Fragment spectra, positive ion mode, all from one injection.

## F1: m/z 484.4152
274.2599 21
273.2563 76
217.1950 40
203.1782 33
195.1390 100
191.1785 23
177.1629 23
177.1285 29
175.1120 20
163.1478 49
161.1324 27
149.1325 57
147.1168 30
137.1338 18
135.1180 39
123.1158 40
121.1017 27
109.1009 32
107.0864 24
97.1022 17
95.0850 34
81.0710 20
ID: Ion formula probably C32H54NO2+. Eluted at 17.6 min.
Peak formulas, by exact mass: 95.0850: C7H11+; 107.0864: C8H11+; 109.1009: C8H13+; 121.1017: C9H13+; 123.1158: C9H15+; 147.1168: C11H15+; 161.1324: C12H17+; 163.1478: C12H19+; 175.1120: C12H15O+; 177.1629: C13H21+; 191.1785: C14H23+; 203.1782: C15H23+; 217.1950: C16H25+; 273.2563: C20H33+

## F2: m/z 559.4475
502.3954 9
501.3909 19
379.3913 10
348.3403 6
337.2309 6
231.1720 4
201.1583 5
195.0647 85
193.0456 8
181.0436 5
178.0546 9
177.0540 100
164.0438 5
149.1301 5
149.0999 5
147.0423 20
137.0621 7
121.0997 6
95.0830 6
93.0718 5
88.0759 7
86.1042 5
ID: Ion formula probably C34H59N2O4+. This ion alone may not settle the call. Eluted at 17.7 min.
Peak formulas, by exact mass: 88.0759: C4H10NO+; 121.0997: C9H13+; 177.0540: C10H9O3+; 195.0647: C10H11O4+; 201.1583: C10H21N2O2+; 231.1720: C16H23O+; 379.3913: C26H51O+ loss of C8H8N2O3; 501.3909: C32H53O4+ loss of C2H6N2

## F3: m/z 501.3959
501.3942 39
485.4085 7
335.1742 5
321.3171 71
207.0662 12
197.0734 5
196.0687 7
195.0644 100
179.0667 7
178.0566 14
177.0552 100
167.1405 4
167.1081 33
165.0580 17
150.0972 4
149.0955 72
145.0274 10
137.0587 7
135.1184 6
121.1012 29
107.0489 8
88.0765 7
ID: Ion formula probably C32H53O4+. Eluted at 17.7 min.
Peak formulas, by exact mass: 107.0489: C7H7O+; 121.1012: C9H13+; 137.0587: C8H9O2+; 145.0274: C9H5O2+; 149.0955: C10H13O+; 177.0552: C10H9O3+; 195.0644: C10H11O4+; 501.3942: C32H53O4+ (precursor)

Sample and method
Organism or sample type: Euphorbia hirta
Acquired on: Maxis II q-TOF
Preparation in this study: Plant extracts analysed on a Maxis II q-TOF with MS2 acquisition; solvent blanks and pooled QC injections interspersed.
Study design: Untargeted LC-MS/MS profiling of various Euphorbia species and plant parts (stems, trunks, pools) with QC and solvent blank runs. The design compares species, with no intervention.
Material: stem
Study: Various plant parts
